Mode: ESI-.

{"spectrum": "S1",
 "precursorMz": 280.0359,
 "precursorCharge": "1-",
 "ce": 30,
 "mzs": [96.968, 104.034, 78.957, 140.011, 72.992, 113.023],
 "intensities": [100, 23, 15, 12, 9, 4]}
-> By mass alone: 104.034 C3H6NO3-, 72.992 C2HO3-. Formula: undetermined. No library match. Eluted at 80 s.

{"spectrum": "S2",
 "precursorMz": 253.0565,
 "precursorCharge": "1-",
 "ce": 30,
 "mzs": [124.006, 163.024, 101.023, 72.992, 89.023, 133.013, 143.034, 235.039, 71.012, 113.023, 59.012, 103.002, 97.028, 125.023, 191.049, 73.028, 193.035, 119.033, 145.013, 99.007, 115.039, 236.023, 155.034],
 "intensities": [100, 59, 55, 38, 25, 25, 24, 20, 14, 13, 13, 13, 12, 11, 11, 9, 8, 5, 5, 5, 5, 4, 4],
 "label": ["", "C5H7O6- (loss of C3H6O3)", "C4H5O3-", "C2HO3-", "C3H5O3-", "C4H5O5-", "C6H7O4-", "", "C3H3O2-", "C5H5O3-", "C2H3O2-", "C3H3O4-", "C5H5O2-", "C6H5O3-", "", "C3H5O2-", "C6H9O7- (loss of C2H4O2)", "C4H7O4-", "C5H5O5-", "C4H3O3-", "C5H7O3-", "", "C7H7O4- (loss of CH6O5)"]}
-> Ion formula C8H13O9-; adduct and structure open. This ion alone may not settle the call. Confidence 0.91. Eluted at 81 s.

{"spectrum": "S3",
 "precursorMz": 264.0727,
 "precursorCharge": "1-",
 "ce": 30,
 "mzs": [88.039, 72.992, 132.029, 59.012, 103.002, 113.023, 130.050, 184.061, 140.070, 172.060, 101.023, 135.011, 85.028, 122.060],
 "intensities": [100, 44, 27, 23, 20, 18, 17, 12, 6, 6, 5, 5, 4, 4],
 "label": ["C3H6NO2-", "C2HO3-", "C4H6NO4-", "C2H3O2-", "C3H3O4-", "C5H5O3-", "C5H8NO3-", "C8H10NO4- (loss of CH4O4)", "C7H10NO2-", "C7H10NO4- (loss of C2H4O4)", "C4H5O3-", "", "C4H5O2-", "C7H8NO-"]}
-> Best ion formula, uncertain: C9H14NO8-. This ion alone may not settle the call. Confidence 0.81. Eluted at 81 s.

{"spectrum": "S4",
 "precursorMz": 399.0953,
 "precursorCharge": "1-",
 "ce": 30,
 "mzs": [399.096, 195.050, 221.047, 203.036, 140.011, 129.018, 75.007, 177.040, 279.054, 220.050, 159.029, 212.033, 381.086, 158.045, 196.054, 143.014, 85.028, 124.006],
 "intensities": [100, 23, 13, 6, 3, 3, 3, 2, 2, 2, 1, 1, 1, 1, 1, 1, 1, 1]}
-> By mass alone: 75.007 C2H3O3-. Tentative formulas, best first: C15H19N4O7S- 0.35. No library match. Eluted at 81 s.

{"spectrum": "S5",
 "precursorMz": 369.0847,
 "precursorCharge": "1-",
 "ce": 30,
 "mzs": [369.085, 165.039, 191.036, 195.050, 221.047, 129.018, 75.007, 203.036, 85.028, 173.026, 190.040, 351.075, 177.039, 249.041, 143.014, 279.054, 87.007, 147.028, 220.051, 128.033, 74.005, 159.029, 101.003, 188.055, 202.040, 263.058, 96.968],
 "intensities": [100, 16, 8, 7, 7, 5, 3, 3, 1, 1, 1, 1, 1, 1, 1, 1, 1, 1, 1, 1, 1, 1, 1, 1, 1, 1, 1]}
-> By mass alone: 87.007 C3H3O3-, 75.007 C2H3O3-. Tentative formulas, best first: C14H17N4O6S- 0.47. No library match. Eluted at 82 s.

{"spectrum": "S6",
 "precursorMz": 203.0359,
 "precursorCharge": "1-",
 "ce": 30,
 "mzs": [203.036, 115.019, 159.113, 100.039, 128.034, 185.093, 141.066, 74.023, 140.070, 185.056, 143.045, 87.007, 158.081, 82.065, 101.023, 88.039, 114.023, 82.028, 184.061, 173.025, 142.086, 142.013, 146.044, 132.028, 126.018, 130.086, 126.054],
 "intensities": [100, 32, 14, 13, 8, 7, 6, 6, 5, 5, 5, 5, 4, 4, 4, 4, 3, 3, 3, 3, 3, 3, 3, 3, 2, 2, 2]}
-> By mass alone: 87.007 C3H3O3-. Formula: undetermined. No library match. Eluted at 83 s.

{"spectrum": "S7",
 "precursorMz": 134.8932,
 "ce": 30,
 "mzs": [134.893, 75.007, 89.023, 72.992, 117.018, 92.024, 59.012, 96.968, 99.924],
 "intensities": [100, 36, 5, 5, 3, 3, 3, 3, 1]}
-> Formula: undetermined. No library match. The spectrum may be mixed. Eluted at 83 s.

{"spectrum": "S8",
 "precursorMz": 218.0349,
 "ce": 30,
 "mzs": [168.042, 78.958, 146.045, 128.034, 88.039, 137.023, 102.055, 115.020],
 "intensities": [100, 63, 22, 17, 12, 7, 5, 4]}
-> By mass alone: 88.039 C3H6NO2-. Tentative formulas, best first: C5H14ClNO4P- 0.21. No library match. Eluted at 83 s.

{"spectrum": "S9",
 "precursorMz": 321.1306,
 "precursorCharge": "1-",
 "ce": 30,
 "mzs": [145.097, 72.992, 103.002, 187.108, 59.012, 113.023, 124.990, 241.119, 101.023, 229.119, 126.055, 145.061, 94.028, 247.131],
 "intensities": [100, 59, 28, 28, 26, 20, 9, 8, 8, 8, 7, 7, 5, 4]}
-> Precursor loses C6H8O6 to 145.097. By mass alone: 103.002 C3H3O4-, 72.992 C2HO3-, 59.012 C2H3O2-. Tentative formulas, best first: C12H21N2O8- 0.21. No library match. Eluted at 84 s.

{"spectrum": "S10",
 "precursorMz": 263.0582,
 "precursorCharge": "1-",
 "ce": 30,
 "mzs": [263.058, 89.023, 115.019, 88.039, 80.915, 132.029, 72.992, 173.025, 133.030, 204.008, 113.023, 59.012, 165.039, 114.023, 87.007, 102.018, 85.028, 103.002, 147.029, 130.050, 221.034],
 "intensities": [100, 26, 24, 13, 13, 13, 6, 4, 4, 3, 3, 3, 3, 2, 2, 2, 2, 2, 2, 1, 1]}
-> By mass alone: 103.002 C3H3O4-, 89.023 C3H5O3-, 87.007 C3H3O3-, 72.992 C2HO3-, 59.012 C2H3O2-. Formula: undetermined. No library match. Eluted at 84 s.

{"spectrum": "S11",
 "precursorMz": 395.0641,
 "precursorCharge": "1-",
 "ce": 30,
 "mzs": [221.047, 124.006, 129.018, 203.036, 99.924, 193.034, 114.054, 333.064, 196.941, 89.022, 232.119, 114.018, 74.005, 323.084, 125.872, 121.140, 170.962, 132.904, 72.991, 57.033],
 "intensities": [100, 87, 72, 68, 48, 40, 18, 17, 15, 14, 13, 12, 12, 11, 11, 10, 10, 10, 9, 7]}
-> By mass alone: 114.018 C4H4NO3-, 89.022 C3H5O3-, 72.991 C2HO3-, 57.033 C3H5O-. Formula: undetermined. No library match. Eluted at 85 s.

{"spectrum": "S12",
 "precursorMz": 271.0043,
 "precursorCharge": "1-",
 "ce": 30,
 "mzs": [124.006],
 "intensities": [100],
 "label": ["C2H6NO3S-"]}
-> Best ion formula, uncertain: C4H12N2NaO6S2-. This ion alone may not settle the call. Confidence 0.81. Eluted at 86 s.

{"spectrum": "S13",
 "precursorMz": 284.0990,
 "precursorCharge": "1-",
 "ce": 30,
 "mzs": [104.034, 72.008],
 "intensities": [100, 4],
 "label": ["C3H6NO3-", "C2H2NO2-"]}
-> Likely formula C9H19NO9 ([M-H]-, ion C9H18NO9-). Class: Carboxylic acids and derivatives. Confidence 0.84. Eluted at 86 s.
Possible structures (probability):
NC(CO)C(=O)OC(O)C(O)C(O)C(O)C(O)CO as [M-H]- (in silico): 16%
NC(CO)C(=O)OCC(O)C(O)C(O)CO as [M+HCOO]-: 7%
none of these: 77%

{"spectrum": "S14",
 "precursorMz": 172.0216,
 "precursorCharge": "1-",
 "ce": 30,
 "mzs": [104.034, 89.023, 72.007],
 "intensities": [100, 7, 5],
 "label": ["C3H6NO3- (loss of CHNaO2)", "C3H5O3- (loss of CH2NNaO2)", ""]}
-> Likely formula C3H7NO3 ([M-H+HCOONa]-, ion C4H7NNaO5-). This ion alone may not settle the call. Confidence 0.84. Eluted at 86 s.

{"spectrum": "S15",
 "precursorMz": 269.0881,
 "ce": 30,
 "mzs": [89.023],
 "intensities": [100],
 "label": ["C3H5O3-"]}
-> Ion formula C9H17O9-; adduct and structure open. This scan alone may not settle the call. Confidence 0.97. Eluted at 86 s.
Possible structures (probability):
[(2S,3S,4R)-2,3,4,5-tetrahydroxypentyl] 2-hydroxypropanoate, CC(O)C(=O)OCC(O)C(O)C(O)CO as [M+HCOO]-: 14%
CC(O)C(=O)OC(O)C(O)C(O)C(O)C(O)CO as [M-H]-: 8%
none of these: 78%

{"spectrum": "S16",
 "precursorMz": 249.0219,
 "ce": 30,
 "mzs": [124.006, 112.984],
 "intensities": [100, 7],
 "label": ["C2H6NO3S-", ""]}
-> Best ion formula, uncertain: C4H13N2O6S2-. This ion alone may not settle the call. Confidence 0.81. Eluted at 87 s.

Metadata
Sample origin: Mus musculus
Acquired on: Thermo Q Exactive Orbitrap
Sample metadata: treatment: unilateral ischemia-reperfusion (UIR); material: kidney; strain: C57BL/6; time: day 21 after surgery; method: negative mode
Data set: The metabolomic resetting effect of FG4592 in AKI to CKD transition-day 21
